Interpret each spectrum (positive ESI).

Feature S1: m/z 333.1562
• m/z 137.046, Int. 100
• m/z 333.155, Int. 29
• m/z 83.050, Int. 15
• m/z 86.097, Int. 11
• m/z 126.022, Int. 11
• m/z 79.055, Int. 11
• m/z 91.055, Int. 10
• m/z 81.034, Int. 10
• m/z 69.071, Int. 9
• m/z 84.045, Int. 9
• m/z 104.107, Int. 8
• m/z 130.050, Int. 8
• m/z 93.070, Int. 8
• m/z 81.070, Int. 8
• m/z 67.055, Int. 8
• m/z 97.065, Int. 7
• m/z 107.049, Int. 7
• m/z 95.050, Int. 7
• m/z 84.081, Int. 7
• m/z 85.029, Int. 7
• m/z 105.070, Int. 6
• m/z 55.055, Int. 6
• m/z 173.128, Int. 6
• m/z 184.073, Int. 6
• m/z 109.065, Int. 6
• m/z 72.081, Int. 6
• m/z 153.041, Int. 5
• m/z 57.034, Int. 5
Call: Fragments with one fitting formula: 130.050 C5H8NO3+, 109.065 C7H9O+, 107.049 C7H7O+, 105.070 C8H9+, 104.107 C5H14NO+, 97.065 C6H9O+, 95.050 C6H7O+, 93.070 C7H9+, 91.055 C7H7+, 86.097 C5H12N+, 85.029 C4H5O2+, 84.081 C5H10N+, 84.045 C4H6NO+, 83.050 C5H7O+, 81.070 C6H9+, 81.034 C5H5O+, 79.055 C6H7+, 72.081 C4H10N+, 69.071 C5H9+, 67.055 C5H7+, 57.034 C3H5O+, 55.055 C4H7+. Tentative formulas, best first: C16H21N4O4+ 0.21. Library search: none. RT = 2.2 min

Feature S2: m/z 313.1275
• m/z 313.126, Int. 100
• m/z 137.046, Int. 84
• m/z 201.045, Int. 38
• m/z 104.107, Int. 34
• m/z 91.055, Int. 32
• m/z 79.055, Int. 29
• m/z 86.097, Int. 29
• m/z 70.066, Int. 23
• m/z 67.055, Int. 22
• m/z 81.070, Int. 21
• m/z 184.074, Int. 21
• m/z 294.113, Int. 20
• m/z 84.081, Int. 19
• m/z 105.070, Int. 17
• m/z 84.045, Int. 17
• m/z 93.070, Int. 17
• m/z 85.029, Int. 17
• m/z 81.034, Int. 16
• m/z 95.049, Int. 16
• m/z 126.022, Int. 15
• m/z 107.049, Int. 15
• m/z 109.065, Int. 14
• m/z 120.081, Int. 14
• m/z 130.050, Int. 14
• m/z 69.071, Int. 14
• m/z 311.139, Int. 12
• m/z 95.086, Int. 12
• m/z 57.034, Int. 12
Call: Fragments with one fitting formula: 130.050 C5H8NO3+, 120.081 C8H10N+, 107.049 C7H7O+, 105.070 C8H9+, 104.107 C5H14NO+, 95.086 C7H11+, 95.049 C6H7O+, 93.070 C7H9+, 91.055 C7H7+, 86.097 C5H12N+, 85.029 C4H5O2+, 84.081 C5H10N+, 84.045 C4H6NO+, 81.070 C6H9+, 81.034 C5H5O+, 79.055 C6H7+, 70.066 C4H8N+, 69.071 C5H9+, 67.055 C5H7+, 57.034 C3H5O+. No formula scored well. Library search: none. RT = 2.2 min

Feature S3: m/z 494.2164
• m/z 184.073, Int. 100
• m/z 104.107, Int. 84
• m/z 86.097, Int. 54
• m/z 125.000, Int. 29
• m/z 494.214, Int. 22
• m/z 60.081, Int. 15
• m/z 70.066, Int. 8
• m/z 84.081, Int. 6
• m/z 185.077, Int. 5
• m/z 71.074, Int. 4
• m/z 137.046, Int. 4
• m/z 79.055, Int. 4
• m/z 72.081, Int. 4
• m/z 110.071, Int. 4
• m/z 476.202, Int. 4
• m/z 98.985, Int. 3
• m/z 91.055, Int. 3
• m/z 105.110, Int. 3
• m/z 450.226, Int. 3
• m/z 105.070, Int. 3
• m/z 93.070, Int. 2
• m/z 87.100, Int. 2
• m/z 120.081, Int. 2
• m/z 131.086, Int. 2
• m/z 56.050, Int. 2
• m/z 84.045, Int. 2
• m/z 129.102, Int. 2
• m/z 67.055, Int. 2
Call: Fragments with one fitting formula: 104.107 C5H14NO+, 86.097 C5H12N+, 84.081 C5H10N+, 70.066 C4H8N+, 60.081 C3H10N+. No formula scored well. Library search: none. RT = 2.3 min

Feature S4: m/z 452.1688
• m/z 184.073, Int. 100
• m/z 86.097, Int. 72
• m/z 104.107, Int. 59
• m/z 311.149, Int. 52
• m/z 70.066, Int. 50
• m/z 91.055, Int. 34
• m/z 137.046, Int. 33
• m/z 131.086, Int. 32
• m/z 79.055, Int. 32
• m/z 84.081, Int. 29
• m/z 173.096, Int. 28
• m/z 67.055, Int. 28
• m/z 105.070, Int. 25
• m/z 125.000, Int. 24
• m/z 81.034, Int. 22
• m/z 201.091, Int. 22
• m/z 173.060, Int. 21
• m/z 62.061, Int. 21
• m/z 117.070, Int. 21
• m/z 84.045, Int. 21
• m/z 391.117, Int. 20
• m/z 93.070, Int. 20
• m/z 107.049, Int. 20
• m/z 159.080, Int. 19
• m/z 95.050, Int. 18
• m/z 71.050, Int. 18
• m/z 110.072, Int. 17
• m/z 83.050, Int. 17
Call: Fragments with one fitting formula: 131.086 C10H11+, 117.070 C9H9+, 110.072 C5H8N3+, 107.049 C7H7O+, 105.070 C8H9+, 104.107 C5H14NO+, 95.050 C6H7O+, 93.070 C7H9+, 91.055 C7H7+, 86.097 C5H12N+, 84.081 C5H10N+, 84.045 C4H6NO+, 83.050 C5H7O+, 81.034 C5H5O+, 79.055 C6H7+, 71.050 C4H7O+, 70.066 C4H8N+, 67.055 C5H7+, 62.061 C2H8NO+. No formula scored well. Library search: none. RT = 2.3 min

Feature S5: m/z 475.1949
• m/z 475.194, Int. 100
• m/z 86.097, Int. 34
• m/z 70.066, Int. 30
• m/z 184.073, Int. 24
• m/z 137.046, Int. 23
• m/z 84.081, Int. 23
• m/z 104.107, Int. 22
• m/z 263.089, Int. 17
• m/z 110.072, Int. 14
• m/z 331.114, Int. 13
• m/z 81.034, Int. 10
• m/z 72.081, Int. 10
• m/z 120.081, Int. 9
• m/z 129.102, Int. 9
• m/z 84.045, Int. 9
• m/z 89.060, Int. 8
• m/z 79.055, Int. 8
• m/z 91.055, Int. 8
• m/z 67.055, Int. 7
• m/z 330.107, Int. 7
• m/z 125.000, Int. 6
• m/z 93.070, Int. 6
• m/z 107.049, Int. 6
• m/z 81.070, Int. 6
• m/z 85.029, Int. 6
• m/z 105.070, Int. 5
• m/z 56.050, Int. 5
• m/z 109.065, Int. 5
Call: Fragments with one fitting formula: 120.081 C8H10N+, 107.049 C7H7O+, 105.070 C8H9+, 104.107 C5H14NO+, 93.070 C7H9+, 91.055 C7H7+, 89.060 C4H9O2+, 86.097 C5H12N+, 85.029 C4H5O2+, 84.081 C5H10N+, 84.045 C4H6NO+, 81.070 C6H9+, 81.034 C5H5O+, 79.055 C6H7+, 72.081 C4H10N+, 70.066 C4H8N+, 67.055 C5H7+, 56.050 C3H6N+. No formula scored well. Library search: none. RT = 2.3 min

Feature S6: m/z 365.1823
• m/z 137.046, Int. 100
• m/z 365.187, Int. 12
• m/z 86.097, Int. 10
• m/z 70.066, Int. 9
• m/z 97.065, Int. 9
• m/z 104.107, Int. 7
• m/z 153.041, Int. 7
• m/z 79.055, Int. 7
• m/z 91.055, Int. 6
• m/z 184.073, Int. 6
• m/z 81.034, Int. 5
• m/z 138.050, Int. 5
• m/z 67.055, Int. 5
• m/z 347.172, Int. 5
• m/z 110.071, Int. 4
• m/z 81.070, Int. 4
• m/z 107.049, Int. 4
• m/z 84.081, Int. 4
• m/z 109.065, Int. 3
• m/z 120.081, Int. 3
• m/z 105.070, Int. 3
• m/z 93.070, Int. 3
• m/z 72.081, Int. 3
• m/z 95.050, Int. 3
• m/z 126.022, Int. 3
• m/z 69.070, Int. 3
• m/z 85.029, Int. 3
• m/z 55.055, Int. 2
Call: Fragments with one fitting formula: 104.107 C5H14NO+, 97.065 C6H9O+, 91.055 C7H7+, 86.097 C5H12N+, 81.034 C5H5O+, 79.055 C6H7+, 70.066 C4H8N+. Tentative formulas, best first: C17H25N4O5+ 0.14. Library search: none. RT = 2.3 min

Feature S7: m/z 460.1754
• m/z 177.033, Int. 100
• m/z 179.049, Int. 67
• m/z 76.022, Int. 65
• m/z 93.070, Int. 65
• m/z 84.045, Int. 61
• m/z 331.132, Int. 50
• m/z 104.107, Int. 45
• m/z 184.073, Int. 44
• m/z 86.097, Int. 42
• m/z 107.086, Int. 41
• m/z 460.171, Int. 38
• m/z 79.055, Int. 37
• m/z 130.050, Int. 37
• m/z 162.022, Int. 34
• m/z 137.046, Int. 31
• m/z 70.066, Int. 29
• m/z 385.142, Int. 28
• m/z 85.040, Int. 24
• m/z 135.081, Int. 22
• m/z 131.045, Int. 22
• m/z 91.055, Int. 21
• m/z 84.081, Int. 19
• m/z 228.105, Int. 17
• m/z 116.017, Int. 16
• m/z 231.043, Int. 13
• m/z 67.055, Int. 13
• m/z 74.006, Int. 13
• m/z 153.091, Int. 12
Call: Fragments with one fitting formula: 130.050 C5H8NO3+, 107.086 C8H11+, 104.107 C5H14NO+, 93.070 C7H9+, 91.055 C7H7+, 86.097 C5H12N+, 85.040 C3H5N2O+, 84.081 C5H10N+, 84.045 C4H6NO+, 79.055 C6H7+, 70.066 C4H8N+, 67.055 C5H7+. Tentative formulas, best first: C19H30N3O8S+ 0.20. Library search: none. RT = 2.3 min

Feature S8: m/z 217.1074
• m/z 155.070, Int. 100 [C8H11O3+ (C2H6O2 lost)]
• m/z 111.044, Int. 97 [C6H7O2+]
• m/z 217.106, Int. 85 [C10H17O5+ precursor]
• m/z 173.081, Int. 83 [C8H13O4+ (C2H4O lost)]
• m/z 83.050, Int. 49 [C5H7O+]
• m/z 55.055, Int. 32 [C4H7+]
• m/z 101.060, Int. 25 [C5H9O2+]
• m/z 89.060, Int. 13 [C4H9O2+]
• m/z 129.055, Int. 11 [C6H9O3+ (C4H8O2 lost)]
• m/z 199.096, Int. 11
• m/z 113.060, Int. 10 [C6H9O2+]
• m/z 67.055, Int. 10 [C5H7+]
• m/z 127.075, Int. 9 [C7H11O2+ (C3H6O3 lost)]
• m/z 81.070, Int. 9 [C6H9+]
• m/z 79.055, Int. 9 [C6H7+]
• m/z 91.055, Int. 9 [C7H7+]
• m/z 156.074, Int. 9
• m/z 95.086, Int. 8 [C7H11+]
• m/z 129.070, Int. 7
• m/z 117.070, Int. 7 [C9H9+]
• m/z 81.034, Int. 7 [C5H5O+]
• m/z 93.070, Int. 6 [C7H9+]
• m/z 174.084, Int. 6
• m/z 105.070, Int. 6 [C8H9+]
• m/z 69.070, Int. 6 [C5H9+]
• m/z 55.019, Int. 6 [C3H3O+]
• m/z 145.065, Int. 5 [C10H9O+ (H8O4 lost)]
• m/z 85.029, Int. 5 [C4H5O2+]
Call: C10H17O5+; most likely C10H16O5 as [M+H]+. No structure assigned. Estimated probability 0.86. RT = 2.3 min.
Ranked candidates: Lactone G (AA-DEG), O=C1CCCCC(=O)OCCOCCO1 as [M+H]+: 30%; bis(2-hydroxyethyl) hexanedioate, O=C(CCCCC(=O)OCCO)OCCO as [M+H-H2O]+: 14%; something else: 56%

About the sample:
Sample origin: Mus musculus
Instrument: Q Exactive
Preparation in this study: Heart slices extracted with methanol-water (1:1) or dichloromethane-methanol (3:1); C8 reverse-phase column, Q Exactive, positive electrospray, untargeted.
This injection: latitude and longitude as deposited: 35.19 N, 97.44 W; material: heart slices; extract: methanol-water (1:1); method: C8 column, positive mode, Q Exactive
Title: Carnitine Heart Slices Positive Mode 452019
Keywords: Positive Polarity, C8 Column, Mice, Carnitine, Heart Slices, LCMS
